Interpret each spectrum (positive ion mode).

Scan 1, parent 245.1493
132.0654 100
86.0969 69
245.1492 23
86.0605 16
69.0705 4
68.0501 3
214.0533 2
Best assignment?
Likely CC(C)CC(N)C(=O)N1CC(O)CC1C(=O)O or a close isomer (C11H20N2O4, [M+H]+). Elutes at 274 s.
Ranked candidates for C11H20N2O4 [M+H]+: CC(C)CC(N)C(=O)N1CC(O)CC1C(=O)O: 0.70; isoleucyl-hydroxyproline, CCC(C)C(N)C(=O)N1CC(O)CC1C(=O)O: 0.13; none of these: 0.17
Annotated peaks: 245.1492: precursor; 132.0654: C5H10NO3+ (loss of C6H11NO); 86.0969: C5H12N+ (loss of C6H9NO4); 86.0605: C4H8NO+ (loss of C7H13NO3); 69.0705: C5H9+ (loss of C6H12N2O4)

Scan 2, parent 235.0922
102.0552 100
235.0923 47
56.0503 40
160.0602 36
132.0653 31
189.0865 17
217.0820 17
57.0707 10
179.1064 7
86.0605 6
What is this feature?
[M+H]+ of C8H14N2O6, probably Ethylenediaminetriacetic acid, O=C(O)CNCCN(CC(=O)O)CC(=O)O. Elutes at 270 s.
Ranked candidates for C8H14N2O6 [M+H]+: Ethylenediaminetriacetic acid, O=C(O)CNCCN(CC(=O)O)CC(=O)O: 0.70; none of these: 0.30
Annotated peaks: 235.0923: precursor; 217.0820: C8H13N2O5+ (loss of H2O); 189.0865: C7H13N2O4+ (loss of CH2O2); 160.0602: C6H10NO4+ (*CCN(CC(=O)O)CC(=O)O); 132.0653: C5H10NO3+ (loss of C3H5NO3); 102.0552: C4H8NO2+ (*CCNCC(=O)O); 86.0605: C4H8NO+ (loss of C4H7NO5); 57.0707: C4H9+ (loss of C4H6N2O6); 56.0503: C3H6N+ (loss of C5H9NO6)

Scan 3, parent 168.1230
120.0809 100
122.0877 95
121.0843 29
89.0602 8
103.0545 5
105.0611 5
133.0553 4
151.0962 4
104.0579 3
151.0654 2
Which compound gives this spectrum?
Ion formula C6H18NO4+; adduct and structure open. This scan alone may not settle the call. Some main peaks are unassigned, so the spectrum may be mixed. Elutes at 274 s.

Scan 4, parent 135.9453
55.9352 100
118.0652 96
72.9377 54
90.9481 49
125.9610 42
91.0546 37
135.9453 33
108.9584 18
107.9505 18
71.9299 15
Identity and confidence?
Reads as inorganic or metal-containing ion. Elutes at 273 s.

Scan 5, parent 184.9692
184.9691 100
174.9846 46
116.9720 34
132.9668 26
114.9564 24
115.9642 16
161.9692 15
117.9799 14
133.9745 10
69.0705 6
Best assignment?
Reads as inorganic or metal-containing ion. Elutes at 271 s.

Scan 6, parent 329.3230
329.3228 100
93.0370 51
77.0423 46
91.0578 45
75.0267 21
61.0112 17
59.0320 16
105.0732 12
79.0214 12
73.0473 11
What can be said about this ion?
No confident match or formula. Elutes at 272 s.

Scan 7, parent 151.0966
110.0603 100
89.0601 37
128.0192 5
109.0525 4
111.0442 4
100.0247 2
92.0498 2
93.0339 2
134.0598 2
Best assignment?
Ion formula C6H15O4+; adduct and structure open. Some main peaks are unassigned, so the spectrum may be mixed. Elutes at 274 s.

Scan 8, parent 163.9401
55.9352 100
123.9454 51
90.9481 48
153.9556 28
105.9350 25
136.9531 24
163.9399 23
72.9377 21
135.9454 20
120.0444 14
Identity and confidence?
Reads as inorganic or metal-containing ion. Elutes at 271 s.

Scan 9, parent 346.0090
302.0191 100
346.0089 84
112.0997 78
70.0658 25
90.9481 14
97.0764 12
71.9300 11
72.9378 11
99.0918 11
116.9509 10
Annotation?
Reads as iron adduct ion (FeC10H14N2O8+). Elutes at 270 s.

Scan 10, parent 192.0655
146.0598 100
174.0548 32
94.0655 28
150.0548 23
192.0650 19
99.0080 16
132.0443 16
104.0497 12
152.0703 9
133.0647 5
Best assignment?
Likely formula C10H9NO3 ([M+H]+, ion C10H10NO3+). Elutes at 274 s.
Annotated peaks: 192.0650: precursor; 174.0548: C10H8NO2+ (loss of H2O); 150.0548: C8H8NO2+ (loss of C2H2O); 146.0598: C9H8NO+ (loss of CH2O2); 133.0647: C9H9O+ (loss of CHNO2); 132.0443: C8H6NO+ (loss of C2H4O2); 104.0497: C7H6N+ (loss of C3H4O3); 99.0080: C4H3O3+ (loss of C6H7N); 94.0655: C6H8N+ (loss of C4H2O3)

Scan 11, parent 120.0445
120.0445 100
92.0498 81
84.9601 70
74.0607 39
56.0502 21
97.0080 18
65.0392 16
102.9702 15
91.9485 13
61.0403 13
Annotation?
[M+H-H2O]+ of C7H7NO2; a weak lead is 2-Aminobenzoic acid, Nc1ccccc1C(=O)O or something close to it. Elutes at 271 s.

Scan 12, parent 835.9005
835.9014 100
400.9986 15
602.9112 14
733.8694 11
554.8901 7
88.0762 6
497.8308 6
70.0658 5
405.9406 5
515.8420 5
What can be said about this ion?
Fragments with one fitting formula: 88.0762 C4H10NO+, 70.0658 C4H8N+. Elutes at 276 s.

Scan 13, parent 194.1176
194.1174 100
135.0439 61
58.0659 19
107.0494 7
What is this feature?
[M]+ of C11H16NO2; best candidate, uncertain: (4-carboxyphenyl)methyl-trimethylazanium, C[N+](C)(C)Cc1ccc(C(=O)O)cc1. Elutes at 273 s.
Ranked candidates for C11H16NO2 [M]+: (4-carboxyphenyl)methyl-trimethylazanium, C[N+](C)(C)Cc1ccc(C(=O)O)cc1: 0.58; (3-carboxyphenyl)methyl-trimethylazanium, C[N+](C)(C)Cc1cccc(C(=O)O)c1: 0.06; none of these: 0.36
Annotated peaks: 194.1174: precursor; 135.0439: C8H7O2+ (loss of C3H9N); 107.0494: C7H7O+ (loss of C4H9NO); 58.0659: C3H8N+ (loss of C8H8O2)

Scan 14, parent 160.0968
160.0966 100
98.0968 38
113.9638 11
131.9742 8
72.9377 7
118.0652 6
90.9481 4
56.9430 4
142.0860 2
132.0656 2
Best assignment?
Ion formula probably C7H14NO3+. Elutes at 273 s.
Ranked candidates for C7H13NO3 [M+H]+: Betonicine, C[N+]1(C)CC(O)CC1C(=O)[O-]: 0.15; none of these: 0.85
Annotated peaks: 160.0966: precursor; 142.0860: C7H12NO2+ (loss of H2O); 132.0656: C5H10NO3+ (loss of C2H4); 98.0968: C6H12N+ (loss of CH2O3)

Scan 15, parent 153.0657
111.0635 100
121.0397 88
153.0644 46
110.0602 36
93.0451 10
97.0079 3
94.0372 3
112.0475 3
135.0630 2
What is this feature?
Neutral losses: CH4O to 121.0397, HNCO to 110.0602. Fragments with one fitting formula: 121.0397 C6H5N2O+, 110.0602 C6H8NO+, 93.0451 C5H5N2+. Elutes at 274 s.

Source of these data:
Species: Homo sapiens
Study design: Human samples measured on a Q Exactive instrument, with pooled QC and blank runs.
Method: Q Exactive
Data set: data grenoble-08-06-2020-blabla
Keywords: chu
